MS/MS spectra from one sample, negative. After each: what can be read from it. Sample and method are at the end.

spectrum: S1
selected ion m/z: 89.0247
54.5399/2
56.5628/2
59.0138/17 [C2H3O2- (loss of CH2O)]
68.4072/2
71.0141/4 [C3H3O2- (loss of H2O)]
89.0247/100 [C3H5O3- precursor]
ID: C3H5O3-; most likely C3H6O3 as [M-H]-. No structure assigned. (p = 0.99). tR 9.0 min. Energy setting: 40.
Candidates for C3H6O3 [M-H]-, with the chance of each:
- Glyceraldehyde, O=CC(O)CO: 28%
- 3-hydroxypropionic acid, O=C(O)CCO: 16%
- Lactic acid, CC(O)C(=O)O: 5%
- not listed: 51%

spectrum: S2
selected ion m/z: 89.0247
59.0137/13 [C2H3O2- (loss of CH2O)]
70.9399/2
80.9285/3
84.8946/2
89.0247/100 [C3H5O3- precursor]
ID: Tentative composition C3H5O3-. (p = 0.54). tR 8.8 min. Energy setting: 40.
Candidates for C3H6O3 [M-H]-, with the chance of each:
- 3-hydroxypropionic acid, O=C(O)CCO: 36%
- not listed: 64%

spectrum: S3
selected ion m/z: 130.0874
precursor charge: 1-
66.0888/1
88.0407/4 [C3H6NO2- (loss of C3H6)]
130.0876/100 [C6H12NO2- precursor]
ID: Composition C6H12NO2-; not identified further. A better scan would help confirm this. (p = 0.97). tR 9.1 min. Energy setting: 40.

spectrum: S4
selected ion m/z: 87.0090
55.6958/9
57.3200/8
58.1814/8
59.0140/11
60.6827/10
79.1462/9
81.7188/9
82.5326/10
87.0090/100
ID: Tentative composition C3H3O3-. A better scan would help confirm this. tR 9.0 min. Energy setting: 40.

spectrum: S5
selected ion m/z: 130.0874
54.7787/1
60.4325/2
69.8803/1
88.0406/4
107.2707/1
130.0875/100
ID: Composition C6H12NO2-; not identified further. A better scan would help confirm this. tR 8.9 min. Energy setting: 40.

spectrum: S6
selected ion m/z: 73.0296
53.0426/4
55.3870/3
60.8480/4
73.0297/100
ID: Tentative composition C3H5O2-. A better scan would help confirm this. tR 9.0 min. Energy setting: 40.

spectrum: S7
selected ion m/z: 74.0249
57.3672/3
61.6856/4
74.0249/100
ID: Composition C2H4NO2-; not identified further. Possibly formed in the source. tR 8.9 min. Energy setting: 40.

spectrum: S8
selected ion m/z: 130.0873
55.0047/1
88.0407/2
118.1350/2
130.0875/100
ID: Composition C6H12NO2-; not identified further. tR 8.7 min. Energy setting: 40.

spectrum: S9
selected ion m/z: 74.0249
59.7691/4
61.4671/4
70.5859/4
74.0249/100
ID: Composition C2H4NO2-; not identified further. Possibly formed in the source. tR 9.1 min. Energy setting: 40.

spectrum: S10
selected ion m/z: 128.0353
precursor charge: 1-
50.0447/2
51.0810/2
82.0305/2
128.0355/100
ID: Composition C5H6NO3-; not identified further. tR 8.9 min. Energy setting: 40.

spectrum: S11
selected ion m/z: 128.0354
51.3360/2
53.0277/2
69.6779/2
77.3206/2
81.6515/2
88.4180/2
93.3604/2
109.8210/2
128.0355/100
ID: Composition C5H6NO3-; not identified further. A better scan would help confirm this. tR 9.0 min. Energy setting: 40.

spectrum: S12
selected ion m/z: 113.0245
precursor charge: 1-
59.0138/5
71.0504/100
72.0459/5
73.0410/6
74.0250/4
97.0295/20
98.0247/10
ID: C5H5O3-; most likely C5H6O3 as [M-H]-. No structure assigned. Much of the strong signal is not assigned to this ion. tR 9.0 min. Energy setting: 40.

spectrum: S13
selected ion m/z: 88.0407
59.0137/8 [C2H3O2- acetate or sugar cross-ring ion]
71.0139/3 [C3H3O2- (loss of NH3)]
88.0408/100 [C3H6NO2- precursor]
ID: Likely beta-Alanine, NCCC(=O)O (C3H7NO2, [M-H]-). (p = 0.80). tR 9.0 min. Energy setting: 40.
Candidates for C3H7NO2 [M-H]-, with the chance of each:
- beta-Alanine, NCCC(=O)O: 80%
- 3-aminoprop-1-ene-1,2-diol, NCC(O)=CO: 4%
- not listed: 16%

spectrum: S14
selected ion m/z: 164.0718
72.0091/29 [C2H2NO2- (loss of C7H8)]
78.0474/6
89.0248/6
91.0562/8 [C7H7- (loss of C2H3NO2)]
103.0553/13 [C8H7- (loss of CH3NO2)]
121.0293/7 [C7H5O2- (loss of C2H5N)]
128.0356/48
147.0454/100 [C9H7O2- (loss of NH3)]
164.0727/34 [C9H10NO2- precursor]
ID: [M-H]- of C9H11NO2; probably Phenylalanine, NC(Cc1ccccc1)C(=O)O or a near isomer. (p = 0.80). tR 8.9 min. Energy setting: 40.
Candidates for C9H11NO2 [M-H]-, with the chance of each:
- Phenylalanine, NC(Cc1ccccc1)C(=O)O: 47%
- not listed: 53%

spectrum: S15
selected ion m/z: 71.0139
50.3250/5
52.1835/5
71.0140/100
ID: Composition C3H3O2-; not identified further. This ion alone may not settle the call. tR 8.9 min. Energy setting: 40.

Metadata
Organism or sample type: Mus musculus
Mass spectrometer: Thermo Q Exactive Plus Orbitrap
Treatment: untreated
Genotype: ApoE knockout
Material: bone marrow-derived macrophages
Run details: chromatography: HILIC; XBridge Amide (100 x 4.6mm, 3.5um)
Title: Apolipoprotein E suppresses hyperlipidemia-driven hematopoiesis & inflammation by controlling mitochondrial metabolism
